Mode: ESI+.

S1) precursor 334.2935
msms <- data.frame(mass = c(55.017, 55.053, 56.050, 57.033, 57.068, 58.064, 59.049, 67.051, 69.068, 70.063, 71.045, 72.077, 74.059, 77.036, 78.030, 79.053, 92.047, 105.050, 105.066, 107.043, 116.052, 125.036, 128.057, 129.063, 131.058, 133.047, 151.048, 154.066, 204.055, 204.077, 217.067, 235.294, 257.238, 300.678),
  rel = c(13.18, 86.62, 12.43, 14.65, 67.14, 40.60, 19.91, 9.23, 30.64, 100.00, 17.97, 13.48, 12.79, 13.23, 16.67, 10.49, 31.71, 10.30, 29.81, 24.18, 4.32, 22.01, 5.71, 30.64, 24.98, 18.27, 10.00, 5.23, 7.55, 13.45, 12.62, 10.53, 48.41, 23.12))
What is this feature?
By mass alone: 74.059 C3H8NO+, 70.063 C4H8N+, 69.068 C5H9+, 59.049 C3H7O+, 58.064 C3H8N+, 57.068 C4H9+, 57.033 C3H5O+, 56.050 C3H6N+, 55.053 C4H7+, 55.017 C3H3O+. Often a marker: 70.063 (proline immonium); isomers are possible. Tentative formulas, best first: C18H40NO4+ (56% of fragment height). Retention 105 s.

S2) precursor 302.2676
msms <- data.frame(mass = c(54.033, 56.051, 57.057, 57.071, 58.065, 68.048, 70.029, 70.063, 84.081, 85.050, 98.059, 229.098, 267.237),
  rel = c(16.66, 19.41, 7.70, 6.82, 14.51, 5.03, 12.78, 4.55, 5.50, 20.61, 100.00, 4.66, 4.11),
  ann = c("C3H4N+", NA, NA, "C4H9+", "C3H8N+", "C4H6N+", "C3H4NO+", NA, "C5H10N+", NA, "C5H8NO+", NA, NA))
Annotation?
Tentative composition C17H36NO3+. Retention 117 s.

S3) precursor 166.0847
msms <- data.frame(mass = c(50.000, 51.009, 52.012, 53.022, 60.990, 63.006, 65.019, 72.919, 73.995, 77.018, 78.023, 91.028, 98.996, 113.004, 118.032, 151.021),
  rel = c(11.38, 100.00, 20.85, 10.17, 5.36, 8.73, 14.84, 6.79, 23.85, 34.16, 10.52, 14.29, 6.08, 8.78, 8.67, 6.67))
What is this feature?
Likely formula C9H11NO2 ([M+H]+, ion C9H12NO2+). Much of the strong signal is not assigned to this ion. Retention 107 s.

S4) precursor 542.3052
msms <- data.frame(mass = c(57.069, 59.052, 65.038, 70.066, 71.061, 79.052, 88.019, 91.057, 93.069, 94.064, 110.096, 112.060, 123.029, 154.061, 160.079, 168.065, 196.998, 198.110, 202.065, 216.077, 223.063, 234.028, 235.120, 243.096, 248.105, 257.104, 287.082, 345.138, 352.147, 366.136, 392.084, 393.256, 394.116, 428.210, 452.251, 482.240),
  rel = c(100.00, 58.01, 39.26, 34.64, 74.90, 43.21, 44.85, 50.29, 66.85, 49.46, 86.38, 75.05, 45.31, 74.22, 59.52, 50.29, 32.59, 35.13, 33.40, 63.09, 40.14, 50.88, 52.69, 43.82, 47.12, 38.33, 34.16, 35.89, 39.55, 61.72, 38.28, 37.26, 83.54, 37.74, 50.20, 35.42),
  ann = c("C4H9+", NA, "C5H5+", "C4H8N+", NA, NA, NA, NA, "C7H9+", NA, "C7H12N+", NA, "C3H7O5+", "C9H9NNa+", NA, "C8H10NO3+", NA, NA, "C15H8N+", NA, NA, NA, NA, "C13H16NaO3+", NA, NA, NA, NA, NA, NA, NA, NA, NA, NA, NA, NA))
Best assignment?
Likely formula C29H45NO7 ([M+Na]+, ion C29H45NNaO7+). This ion alone may not settle the call. Retention 109 s.

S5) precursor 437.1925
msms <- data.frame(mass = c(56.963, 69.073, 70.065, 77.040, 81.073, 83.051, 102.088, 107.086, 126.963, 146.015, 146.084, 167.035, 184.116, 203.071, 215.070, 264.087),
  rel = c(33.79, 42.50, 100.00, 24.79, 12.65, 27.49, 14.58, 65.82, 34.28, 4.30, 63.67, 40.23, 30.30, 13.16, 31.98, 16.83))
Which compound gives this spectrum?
By mass alone: 107.086 C8H11+, 70.065 C4H8N+. Often a marker: 70.065 (proline immonium); isomers are possible. Retention 131 s.

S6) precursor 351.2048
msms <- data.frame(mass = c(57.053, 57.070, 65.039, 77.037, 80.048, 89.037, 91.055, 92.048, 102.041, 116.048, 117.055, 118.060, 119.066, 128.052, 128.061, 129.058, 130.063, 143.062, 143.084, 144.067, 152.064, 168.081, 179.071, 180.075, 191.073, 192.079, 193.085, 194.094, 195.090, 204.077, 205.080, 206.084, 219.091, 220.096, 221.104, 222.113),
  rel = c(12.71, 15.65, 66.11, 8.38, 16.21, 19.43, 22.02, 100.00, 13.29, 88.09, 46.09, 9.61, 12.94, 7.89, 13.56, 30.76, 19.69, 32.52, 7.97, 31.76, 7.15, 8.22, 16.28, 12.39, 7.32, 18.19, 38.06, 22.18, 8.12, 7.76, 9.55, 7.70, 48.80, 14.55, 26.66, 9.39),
  ann = c(NA, "C4H9+", "C5H5+", "C6H5+", "C5H6N+", "C7H5+", "C7H7+", "C6H6N+", NA, "C8H6N+", NA, NA, NA, NA, NA, NA, NA, NA, "C11H11+", NA, NA, "C12H10N+", NA, NA, NA, "C14H10N+", NA, "C14H12N+", NA, NA, NA, NA, "C15H11N2+", NA, NA, NA))
Which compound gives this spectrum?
Likely formula C22H26N2O2 ([M+H]+, ion C22H27N2O2+). Retention 111 s.

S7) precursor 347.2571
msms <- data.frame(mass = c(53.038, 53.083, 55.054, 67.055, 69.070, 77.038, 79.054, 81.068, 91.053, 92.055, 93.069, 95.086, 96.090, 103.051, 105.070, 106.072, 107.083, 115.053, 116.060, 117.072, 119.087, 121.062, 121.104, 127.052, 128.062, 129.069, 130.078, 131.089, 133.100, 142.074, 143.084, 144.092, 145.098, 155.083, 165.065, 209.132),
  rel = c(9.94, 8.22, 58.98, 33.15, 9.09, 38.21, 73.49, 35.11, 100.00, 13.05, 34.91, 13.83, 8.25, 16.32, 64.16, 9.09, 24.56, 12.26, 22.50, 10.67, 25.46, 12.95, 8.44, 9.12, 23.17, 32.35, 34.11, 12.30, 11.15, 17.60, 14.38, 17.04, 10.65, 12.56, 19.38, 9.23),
  ann = c("C4H5+", NA, "C4H7+", "C5H7+", "C5H9+", "C6H5+", "C6H7+", "C6H9+", "C7H7+", NA, "C7H9+", "C7H11+", NA, NA, "C8H9+", NA, NA, "C9H7+", NA, NA, NA, NA, NA, "C10H7+", NA, "C10H9+", NA, NA, "C10H13+", NA, "C11H11+", NA, NA, NA, NA, NA))
What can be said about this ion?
Likely formula C22H34O3 ([M+H]+, ion C22H35O3+). Retention 127 s.

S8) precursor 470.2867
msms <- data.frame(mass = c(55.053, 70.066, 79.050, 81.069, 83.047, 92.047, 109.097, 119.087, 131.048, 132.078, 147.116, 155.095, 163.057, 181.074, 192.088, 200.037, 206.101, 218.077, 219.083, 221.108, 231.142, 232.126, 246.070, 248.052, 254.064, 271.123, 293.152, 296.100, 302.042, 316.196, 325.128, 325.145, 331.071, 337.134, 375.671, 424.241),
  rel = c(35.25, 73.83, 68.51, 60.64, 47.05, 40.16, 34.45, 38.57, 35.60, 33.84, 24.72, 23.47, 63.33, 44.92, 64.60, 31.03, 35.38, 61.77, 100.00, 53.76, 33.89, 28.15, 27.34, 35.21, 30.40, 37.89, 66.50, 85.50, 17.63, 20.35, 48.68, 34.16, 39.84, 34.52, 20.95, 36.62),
  ann = c("C4H7+", "C4H8N+", NA, "C6H9+", "C3H8NaO+", "C4H7NNa+", NA, "C9H11+", "C9H7O+", "C7H11NNa+", "C11H15+", NA, NA, NA, NA, NA, "C8H16NO5+", "C10H13NNaO3+", NA, NA, NA, NA, NA, "C10H11NNaO5+", NA, NA, "C18H22NaO2+", NA, NA, NA, NA, NA, NA, NA, NA, "C24H35NNaO4+ (C2H6O lost)"))
What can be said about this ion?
Tentative composition C26H41NNaO5+. This ion alone may not settle the call. Retention 112 s.

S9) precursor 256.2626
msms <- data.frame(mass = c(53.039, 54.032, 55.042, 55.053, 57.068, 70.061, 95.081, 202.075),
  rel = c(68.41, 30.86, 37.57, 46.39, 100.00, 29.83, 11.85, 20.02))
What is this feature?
Likely formula C16H33NO ([M+H]+, ion C16H34NO+). Much of the strong signal is not assigned to this ion. Retention 129 s.

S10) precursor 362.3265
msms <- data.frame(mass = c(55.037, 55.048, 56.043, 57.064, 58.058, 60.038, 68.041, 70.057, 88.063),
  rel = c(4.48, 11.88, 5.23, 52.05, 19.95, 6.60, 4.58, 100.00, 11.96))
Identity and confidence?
Tentative composition C20H44NO4+. A better scan would help confirm this. Much of the strong signal is not assigned to this ion. Retention 122 s.

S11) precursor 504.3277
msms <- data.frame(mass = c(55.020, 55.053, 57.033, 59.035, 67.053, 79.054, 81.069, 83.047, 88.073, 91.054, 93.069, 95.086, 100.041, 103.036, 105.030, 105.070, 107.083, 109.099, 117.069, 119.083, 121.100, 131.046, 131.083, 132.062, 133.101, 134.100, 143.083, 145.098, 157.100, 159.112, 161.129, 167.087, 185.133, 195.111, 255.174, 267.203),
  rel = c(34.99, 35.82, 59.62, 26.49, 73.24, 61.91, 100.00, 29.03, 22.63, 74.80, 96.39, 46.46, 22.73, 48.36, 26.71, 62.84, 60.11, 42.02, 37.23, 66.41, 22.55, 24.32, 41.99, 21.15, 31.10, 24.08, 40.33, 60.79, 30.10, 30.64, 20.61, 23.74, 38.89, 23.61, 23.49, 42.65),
  ann = c(NA, "C4H7+", "C3H5O+", NA, "C5H7+", "C6H7+", "C6H9+", NA, NA, "C7H7+", "C7H9+", "C7H11+", NA, NA, NA, "C8H9+", NA, "C8H13+", "C9H9+", NA, "C9H13+", NA, NA, NA, "C10H13+", NA, NA, NA, "C12H13+", NA, NA, "C13H11+", "C14H17+", NA, "C18H23O+", NA))
Best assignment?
Tentative composition C29H46NO6+. Retention 108 s.

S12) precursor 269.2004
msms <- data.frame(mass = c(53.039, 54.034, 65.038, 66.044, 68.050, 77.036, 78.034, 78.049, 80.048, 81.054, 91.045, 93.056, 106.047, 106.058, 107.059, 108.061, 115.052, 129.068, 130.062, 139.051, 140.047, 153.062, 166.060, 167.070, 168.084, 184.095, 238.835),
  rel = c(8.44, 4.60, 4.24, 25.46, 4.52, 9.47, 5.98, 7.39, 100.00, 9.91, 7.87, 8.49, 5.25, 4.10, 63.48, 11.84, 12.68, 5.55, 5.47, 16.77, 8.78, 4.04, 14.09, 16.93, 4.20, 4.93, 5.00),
  ann = c("C4H5+", "C3H4N+", "C5H5+", NA, NA, NA, "C5H4N+", NA, "C5H6N+", NA, NA, NA, NA, NA, "C6H7N2+", NA, "C9H7+", "C10H9+", NA, NA, "C10H6N+", NA, NA, NA, NA, NA, NA))
Annotation?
Likely formula C18H24N2 ([M+H]+, ion C18H25N2+). A better scan would help confirm this. Retention 113 s.
Candidates for C18H24N2 [M+H]+, with the chance of each: 0.22 6PPD, CC(C)CC(C)Nc1ccc(Nc2ccccc2)cc1 | 0.11 4-N-hexan-2-yl-1-N-phenylbenzene-1,4-diamine, CCCCC(C)Nc1ccc(Nc2ccccc2)cc1 | 0.67 none of these

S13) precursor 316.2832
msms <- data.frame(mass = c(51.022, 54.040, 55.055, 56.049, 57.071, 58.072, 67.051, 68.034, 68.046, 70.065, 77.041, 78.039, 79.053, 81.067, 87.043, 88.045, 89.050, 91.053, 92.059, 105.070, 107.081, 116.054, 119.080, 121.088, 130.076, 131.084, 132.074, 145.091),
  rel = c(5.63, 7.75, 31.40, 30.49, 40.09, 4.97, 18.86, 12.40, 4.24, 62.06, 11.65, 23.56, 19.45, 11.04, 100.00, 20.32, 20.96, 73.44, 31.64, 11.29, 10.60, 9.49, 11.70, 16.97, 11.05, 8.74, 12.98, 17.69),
  ann = c("C4H3+", NA, "C4H7+", NA, "C4H9+", NA, NA, NA, NA, NA, NA, NA, "C6H7+", NA, "C4H7O2+", NA, NA, "C7H7+", NA, "C8H9+", NA, NA, NA, NA, NA, "C10H11+", NA, NA))
Best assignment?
Tentative composition C18H38NO3+. Retention 129 s.

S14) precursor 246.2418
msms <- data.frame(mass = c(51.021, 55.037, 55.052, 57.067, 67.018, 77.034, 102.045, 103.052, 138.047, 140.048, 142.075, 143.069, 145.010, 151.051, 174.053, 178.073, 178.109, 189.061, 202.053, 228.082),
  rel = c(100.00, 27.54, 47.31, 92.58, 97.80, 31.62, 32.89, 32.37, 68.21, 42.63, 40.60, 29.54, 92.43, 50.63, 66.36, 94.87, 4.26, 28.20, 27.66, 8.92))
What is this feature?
Tentative composition C14H32NO2+. A better scan would help confirm this. Much of the strong signal is not assigned to this ion. Retention 106 s.

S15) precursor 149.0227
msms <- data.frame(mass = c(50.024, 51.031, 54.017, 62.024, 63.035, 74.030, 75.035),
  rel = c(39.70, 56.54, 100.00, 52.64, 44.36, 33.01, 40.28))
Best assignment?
Tentative composition C8H5O3+. A better scan would help confirm this. Much of the strong signal is not assigned to this ion. Retention 125 s.

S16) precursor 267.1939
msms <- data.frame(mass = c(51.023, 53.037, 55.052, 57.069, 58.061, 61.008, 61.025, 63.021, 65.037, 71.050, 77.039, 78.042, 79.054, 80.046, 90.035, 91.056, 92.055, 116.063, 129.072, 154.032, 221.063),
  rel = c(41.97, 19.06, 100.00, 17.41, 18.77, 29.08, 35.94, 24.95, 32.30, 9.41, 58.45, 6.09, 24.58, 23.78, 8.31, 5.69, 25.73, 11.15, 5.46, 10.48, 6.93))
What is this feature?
Ion formula C16H27O3+; adduct and structure open. A better scan would help confirm this. Retention 133 s.

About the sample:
Source: Antarctic bacteria
Acquired on: Agilent QTOF
Treatment: sodium nitroprusside (SNP)
Medium: CGA
Project: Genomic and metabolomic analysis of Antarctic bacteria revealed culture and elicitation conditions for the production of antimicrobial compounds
